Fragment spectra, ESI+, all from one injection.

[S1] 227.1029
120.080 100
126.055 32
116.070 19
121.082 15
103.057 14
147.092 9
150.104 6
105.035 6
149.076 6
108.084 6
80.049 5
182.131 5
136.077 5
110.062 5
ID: Ion formula probably C10H15N2O4+. Class: Carboxylic acids and derivatives. Eluted at 45 s.
Chance of each structure for C10H14N2O4 [M+H]+: Porphobilinogen, NCc1[nH]cc(CCC(=O)O)c1CC(=O)O (0.10) | other (0.90)
Peak formulas, by exact mass: 80.049 C5H6N+ | 116.070 C5H10NO2+ | 120.080 C8H10N+ | 126.055 C6H8NO2+

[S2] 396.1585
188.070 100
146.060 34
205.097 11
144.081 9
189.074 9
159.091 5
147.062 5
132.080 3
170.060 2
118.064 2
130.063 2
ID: Ranked ion formulas (unconfirmed): C18H26N3O5S+, score 0.42. Low-mass fragments fit 144.081 C10H10N+. Eluted at 54 s.

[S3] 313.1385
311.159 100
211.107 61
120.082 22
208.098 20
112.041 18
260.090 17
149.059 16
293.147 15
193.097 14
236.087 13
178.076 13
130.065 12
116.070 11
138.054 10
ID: Low-mass fragments fit 130.065 C9H8N+, 116.070 C5H10NO2+. Eluted at 151 s.

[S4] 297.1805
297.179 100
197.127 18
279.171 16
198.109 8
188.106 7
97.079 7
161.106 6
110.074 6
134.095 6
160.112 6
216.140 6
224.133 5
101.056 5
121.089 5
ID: Ion formula probably C15H25N2O4+. Another ion of the same compound would help confirm this. Eluted at 161 s.

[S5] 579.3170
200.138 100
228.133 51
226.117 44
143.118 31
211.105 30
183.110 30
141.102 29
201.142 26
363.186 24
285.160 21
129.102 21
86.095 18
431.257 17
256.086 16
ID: Low-mass fragments fit 143.118 C7H15N2O+, 141.102 C7H13N2O+. Eluted at 172 s.

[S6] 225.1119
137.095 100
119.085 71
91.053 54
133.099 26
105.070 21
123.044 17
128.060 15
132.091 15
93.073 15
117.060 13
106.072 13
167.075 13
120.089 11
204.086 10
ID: Likely formula C12H16O4 ([M+H]+, ion C12H17O4+). Eluted at 177 s.
Peak formulas, by exact mass: 91.053 C7H7+ | 105.070 C8H9+ | 119.085 C9H11+ | 123.044 C7H7O2+ | 137.095 C9H13O+ (C3H4O3 lost)

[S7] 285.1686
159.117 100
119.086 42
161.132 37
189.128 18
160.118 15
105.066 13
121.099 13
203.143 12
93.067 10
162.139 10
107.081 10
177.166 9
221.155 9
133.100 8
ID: Ion formula probably C15H25O5+. Another ion of the same compound would help confirm this. Eluted at 191 s.
Peak formulas, by exact mass: 119.086 C9H11+ | 133.100 C10H13+ | 159.117 C12H15+ | 161.132 C12H17+ | 203.143 C14H19O+ (CH6O4 lost)

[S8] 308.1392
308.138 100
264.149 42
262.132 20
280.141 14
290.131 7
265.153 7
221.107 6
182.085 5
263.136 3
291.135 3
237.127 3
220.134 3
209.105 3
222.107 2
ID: Likely formula C18H17N3O2 ([M+H]+, ion C18H18N3O2+). This scan alone may not settle the call. Eluted at 196 s.
Peak formulas, by exact mass: 221.107 C15H13N2+ (C3H5NO2 lost) | 237.127 C17H17O+ (CHN3O lost) | 262.132 C17H16N3+ (CH2O2 lost) | 264.149 C17H18N3+ (CO2 lost) | 308.138 C18H18N3O2+ (precursor)

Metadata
Organism or sample type: Mus musculus
MS platform: impact
Health: healthy
Extract: methanol-water (1:1)
Method: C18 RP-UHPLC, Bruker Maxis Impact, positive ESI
Material: caecum tissue
Title: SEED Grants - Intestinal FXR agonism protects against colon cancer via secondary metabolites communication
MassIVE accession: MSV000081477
